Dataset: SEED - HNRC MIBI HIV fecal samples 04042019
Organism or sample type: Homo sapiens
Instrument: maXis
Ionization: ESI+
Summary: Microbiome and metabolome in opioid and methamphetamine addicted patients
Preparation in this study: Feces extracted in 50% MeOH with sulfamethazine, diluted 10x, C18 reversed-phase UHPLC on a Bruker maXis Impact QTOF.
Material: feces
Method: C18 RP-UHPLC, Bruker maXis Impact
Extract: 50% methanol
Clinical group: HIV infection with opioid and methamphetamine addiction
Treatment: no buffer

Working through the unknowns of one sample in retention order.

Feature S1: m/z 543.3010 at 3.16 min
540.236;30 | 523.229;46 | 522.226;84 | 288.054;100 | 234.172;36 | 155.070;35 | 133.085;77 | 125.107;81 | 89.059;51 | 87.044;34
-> Low-mass fragments fit 125.107 C7H13N2+, 89.059 C4H9O2+, 87.044 C4H7O2+. Possible markers: 89.059 (polyethylene glycol unit).

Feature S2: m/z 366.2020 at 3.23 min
207.111;5 C11H15N2O2+ | 174.132;13 | 173.128;100 C8H17N2O2+ | 166.087;10 | 159.094;6 | 128.106;10 C7H14NO+ | 120.080;35 C8H10N+ | 87.055;5 C3H7N2O+ | 86.096;24 C5H12N+ | 84.080;5 C5H10N+
-> [M+H]+ of C18H27N3O5; a weak lead is Ser-Leu-Phe, CC(C)CC(NC(=O)C(N)CO)C(=O)NC(Cc1ccccc1)C(=O)O or something close to it. (p = 0.53).
Ranked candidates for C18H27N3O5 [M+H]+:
- Ser-Leu-Phe, CC(C)CC(NC(=O)C(N)CO)C(=O)NC(Cc1ccccc1)C(=O)O, p=26%
- Ser-Ile-Phe, CCC(C)C(NC(=O)C(N)CO)C(=O)NC(Cc1ccccc1)C(=O)O, p=7%
- none of these, p=67%

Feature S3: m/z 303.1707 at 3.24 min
180.101;100 C10H14NO2+ | 170.059;5 C11H8NO+ | 162.091;4 C10H12NO+ | 146.059;5 C9H8NO+ | 138.090;16 C8H12NO+ | 130.064;4 C9H8N+ | 124.075;30 C7H10NO+ | 120.077;5 | 110.070;6 | 84.082;4 C5H10N+
-> Tentative composition C17H23N2O3+. (p = 0.53)

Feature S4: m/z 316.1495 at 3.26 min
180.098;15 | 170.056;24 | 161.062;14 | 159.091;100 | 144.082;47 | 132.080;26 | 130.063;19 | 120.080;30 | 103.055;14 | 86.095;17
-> Tentative composition C16H23NNaO4+. This ion alone may not settle the call.

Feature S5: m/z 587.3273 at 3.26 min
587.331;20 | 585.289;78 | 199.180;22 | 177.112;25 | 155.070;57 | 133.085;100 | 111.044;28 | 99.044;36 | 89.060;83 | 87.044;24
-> Low-mass fragments fit 89.060 C4H9O2+, 87.044 C4H7O2+. Possible markers: 89.060 (polyethylene glycol unit).

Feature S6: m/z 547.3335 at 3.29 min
215.138;19 | 177.112;24 C8H17O4+ | 136.075;17 | 134.089;9 | 133.086;100 C6H13O3+ | 129.101;7 | 89.059;59 C4H9O2+ | 87.044;10 C4H7O2+ | 86.096;6 | 72.081;6
-> Likely dodecaethylene glycol, OCCOCCOCCOCCOCCOCCOCCOCCOCCOCCOCCOCCO (C24H50O13, [M+H]+). Likely class: Organooxygen compounds. (p = 0.87).
Ranked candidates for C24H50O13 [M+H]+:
- dodecaethylene glycol, OCCOCCOCCOCCOCCOCCOCCOCCOCCOCCOCCOCCO, p=87%
- none of these, p=13%

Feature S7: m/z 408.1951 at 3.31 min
408.194;33 precursor | 257.096;20 C11H17N2O3S+ | 218.155;23 C14H20NO+ | 217.147;19 | 199.054;19 | 156.011;100 C6H6NO2S+ | 136.076;30 C8H10NO+ | 120.080;58 C8H10N+ | 86.098;17 | 84.080;17 C5H10N+
-> [M+H]+ of C20H29N3O4S; best candidate, uncertain: CC(C)(O)CN(CC(O)C(N)Cc1ccccc1)S(=O)(=O)c1ccc(N)cc1. Likely class: Benzene and substituted derivatives. This scan alone may not settle the call. (p = 0.57).
Ranked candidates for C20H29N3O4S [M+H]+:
- CC(C)(O)CN(CC(O)C(N)Cc1ccccc1)S(=O)(=O)c1ccc(N)cc1, p=57%
- none of these, p=43%

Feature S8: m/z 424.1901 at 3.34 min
406.179;38 C20H28N3O4S+ | 234.173;28 | 218.153;17 C14H20NO+ | 172.006;66 C6H6NO3S+ | 156.011;38 C6H6NO2S+ | 146.096;25 C10H12N+ | 125.107;100 C7H13N2+ | 124.039;20 C6H6NO2+ | 120.081;32 C8H10N+ | 84.081;16 C5H10N+
-> Ion C20H30N3O5S+, likely [M+H]+ of C20H29N3O5S; structure open. (p = 0.72)
